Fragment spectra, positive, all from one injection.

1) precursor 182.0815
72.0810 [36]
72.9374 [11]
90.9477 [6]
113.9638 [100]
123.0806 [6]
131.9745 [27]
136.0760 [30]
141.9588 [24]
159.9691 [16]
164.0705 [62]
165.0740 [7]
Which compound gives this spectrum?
Best ion formula, uncertain: C9H12NO3+. Much of the strong signal is not assigned to this ion. Elutes at 3.1 min.

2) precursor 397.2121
55.0547 [5] C4H7+
83.0856 [7] C6H11+
126.0915 [12] C7H12NO+
272.1280 [100] C16H18NO3+
273.1316 [16]
Annotation?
Best ion formula, uncertain: C23H29N2O4+. Elutes at 3.3 min.

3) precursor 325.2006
69.0702 [17] C5H9+
81.0700 [27] C6H9+
93.0698 [16] C7H9+
95.0855 [25] C7H11+
97.0648 [13] C6H9O+
99.0440 [21] C5H7O2+
99.0805 [17] C6H11O+
105.0700 [47] C8H9+
107.0855 [30] C8H11+
109.0649 [20] C7H9O+
109.1013 [14] C8H13+
114.0551 [80]
119.0858 [23] C9H11+
121.0650 [13] C8H9O+
121.1015 [16] C9H13+
123.0805 [22] C8H11O+
125.0962 [38] C8H13O+
126.0916 [13]
133.1015 [17] C10H13+
135.0806 [15] C9H11O+
137.0964 [17] C9H13O+
143.1069 [18] C8H15O2+
145.1015 [17] C11H13+
147.1171 [12] C11H15+
149.0961 [15] C10H13O+
161.0963 [18] C11H13O+
163.1118 [16] C11H15O+
164.0704 [15]
182.1179 [100]
205.1229 [12] C13H17O2+
243.1743 [13] C17H23O+ (loss of CH6O4)
253.1584 [12] C18H21O+ (loss of H8O4)
271.1693 [21] C18H23O2+ (loss of 3 H2O)
289.1795 [27] C18H25O3+ (loss of 2 H2O)
291.1957 [26]
325.1987 [34] precursor
Annotation?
Best ion formula, uncertain: C18H29O5+. This ion alone may not settle the call. Elutes at 3.4 min.

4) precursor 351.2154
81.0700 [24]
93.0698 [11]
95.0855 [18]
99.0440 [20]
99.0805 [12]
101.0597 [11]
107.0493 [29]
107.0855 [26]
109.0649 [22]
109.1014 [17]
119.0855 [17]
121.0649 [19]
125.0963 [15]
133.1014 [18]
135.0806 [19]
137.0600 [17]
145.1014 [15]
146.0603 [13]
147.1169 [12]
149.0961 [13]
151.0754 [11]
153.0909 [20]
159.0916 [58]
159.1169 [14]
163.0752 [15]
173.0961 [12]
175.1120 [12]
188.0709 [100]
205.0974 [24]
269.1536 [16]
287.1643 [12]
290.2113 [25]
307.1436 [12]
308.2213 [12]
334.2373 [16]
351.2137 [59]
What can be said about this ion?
Small ions: 159.1169 C12H15+, 159.0916 C10H11N2+, 151.0754 C9H11O2+, 149.0961 C10H13O+, 147.1169 C11H15+, 145.1014 C11H13+, 137.0600 C8H9O2+, 135.0806 C9H11O+, 133.1014 C10H13+, 125.0963 C8H13O+, 121.0649 C8H9O+, 119.0855 C9H11+, 109.1014 C8H13+, 109.0649 C7H9O+, 107.0855 C8H11+, 107.0493 C7H7O+, 101.0597 C5H9O2+, 99.0805 C6H11O+, 99.0440 C5H7O2+, 95.0855 C7H11+, 93.0698 C7H9+, 81.0700 C6H9+. Elutes at 3.4 min.

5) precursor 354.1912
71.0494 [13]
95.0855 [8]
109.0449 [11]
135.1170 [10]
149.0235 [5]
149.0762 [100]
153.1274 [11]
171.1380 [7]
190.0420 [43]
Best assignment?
Best ion formula, uncertain: C18H28NO6+. This ion alone may not settle the call. Much of the strong signal is not assigned to this ion. Elutes at 3.6 min.

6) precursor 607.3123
180.1020 [100] C10H14NO2+
181.1055 [8]
257.1284 [16] C15H17N2O2+
287.1390 [4] C16H19N2O3+
301.1545 [41] C17H21N2O3+
303.1338 [18] C16H19N2O4+
303.1700 [8] C17H23N2O3+
315.1339 [10] C17H19N2O4+
317.1496 [45] C17H21N2O4+
What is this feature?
Ion formula C33H43N4O7+; adduct and structure open. Class: Tetrapyrroles and derivatives. This scan alone may not settle the call. Elutes at 3.6 min.

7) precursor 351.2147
67.0546 [7] C5H7+
81.0700 [17] C6H9+
93.0699 [19] C7H9+
95.0491 [4] C6H7O+
95.0856 [8] C7H11+
99.0441 [4] C5H7O2+
99.0804 [4] C6H11O+
105.0699 [5] C8H9+
107.0856 [6] C8H11+
109.0650 [5] C7H9O+
109.1013 [100] C8H13+
110.1047 [5]
111.0806 [7] C7H11O+
121.1013 [5] C9H13+
133.1014 [7] C10H13+
145.1015 [5] C11H13+
151.1119 [19] C10H15O+
169.1223 [51] C10H17O2+
173.1326 [5] C13H17+
233.1284 [5]
291.1342 [5]
317.1746 [5]
351.2139 [21] precursor
What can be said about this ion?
Best ion formula, uncertain: C18H32NaO5+. This ion alone may not settle the call. Elutes at 3.7 min.

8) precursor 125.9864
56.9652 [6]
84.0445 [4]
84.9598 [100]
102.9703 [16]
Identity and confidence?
Probably not a sample metabolite as such: calcium adduct ion, CaC3H4NO2+. Elutes at 3.7 min.

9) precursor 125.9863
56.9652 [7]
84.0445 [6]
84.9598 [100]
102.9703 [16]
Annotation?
Probably not a sample metabolite as such: calcium adduct ion, CaC3H4NO2+. Elutes at 4.0 min.

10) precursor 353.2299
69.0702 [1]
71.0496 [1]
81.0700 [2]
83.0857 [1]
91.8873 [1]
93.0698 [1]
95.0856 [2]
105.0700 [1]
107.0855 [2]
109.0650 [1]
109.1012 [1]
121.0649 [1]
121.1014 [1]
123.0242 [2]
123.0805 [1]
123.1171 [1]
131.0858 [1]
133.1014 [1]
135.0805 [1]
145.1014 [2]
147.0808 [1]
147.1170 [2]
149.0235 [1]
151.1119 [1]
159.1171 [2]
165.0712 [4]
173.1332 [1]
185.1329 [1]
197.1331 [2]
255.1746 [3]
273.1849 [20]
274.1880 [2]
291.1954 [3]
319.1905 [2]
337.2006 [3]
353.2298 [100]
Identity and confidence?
Best ion formula, uncertain: C18H34NaO5+. This scan alone may not settle the call. Elutes at 4.1 min.

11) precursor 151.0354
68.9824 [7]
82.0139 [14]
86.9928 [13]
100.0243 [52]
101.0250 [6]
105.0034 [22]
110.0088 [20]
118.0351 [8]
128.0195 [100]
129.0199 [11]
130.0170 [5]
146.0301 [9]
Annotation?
Probably not a sample metabolite as such: magnesium adduct ion, MgC5H7N2O2+. Elutes at 4.5 min.

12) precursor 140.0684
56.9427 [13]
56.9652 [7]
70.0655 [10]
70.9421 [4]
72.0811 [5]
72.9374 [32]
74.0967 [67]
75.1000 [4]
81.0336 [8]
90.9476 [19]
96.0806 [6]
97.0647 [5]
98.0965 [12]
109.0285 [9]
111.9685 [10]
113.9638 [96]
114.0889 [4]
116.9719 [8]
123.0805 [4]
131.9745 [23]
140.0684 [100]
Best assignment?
Small ions: 96.0806 C6H10N+, 70.0655 C4H8N+. Elutes at 4.5 min.

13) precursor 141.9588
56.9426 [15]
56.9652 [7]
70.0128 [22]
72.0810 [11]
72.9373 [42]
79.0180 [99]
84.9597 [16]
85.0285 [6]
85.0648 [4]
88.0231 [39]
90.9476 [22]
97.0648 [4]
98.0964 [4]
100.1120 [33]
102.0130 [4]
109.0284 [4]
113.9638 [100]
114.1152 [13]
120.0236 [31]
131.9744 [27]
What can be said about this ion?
Probably not a sample metabolite as such: iron adduct ion, FeC3H4NO2+. Elutes at 4.5 min.

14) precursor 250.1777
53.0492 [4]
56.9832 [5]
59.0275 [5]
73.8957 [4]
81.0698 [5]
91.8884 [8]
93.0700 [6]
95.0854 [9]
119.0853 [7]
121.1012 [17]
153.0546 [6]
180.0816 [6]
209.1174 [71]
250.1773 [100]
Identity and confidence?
Ion formula C13H25NNaO2+; adduct and structure open. This ion alone may not settle the call. Elutes at 4.6 min.

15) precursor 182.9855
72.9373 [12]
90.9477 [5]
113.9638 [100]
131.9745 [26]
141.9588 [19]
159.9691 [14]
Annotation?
Likely inorganic or metal-containing ion. Elutes at 4.6 min.

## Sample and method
Source: Homo sapiens
Mass spectrometer: Q Exactive
Study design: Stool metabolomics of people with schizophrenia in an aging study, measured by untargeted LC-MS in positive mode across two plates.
Material: stool
Clinical group: schizophrenia
Method: positive mode, Q Exactive
Project: Schizophrenia and aging study
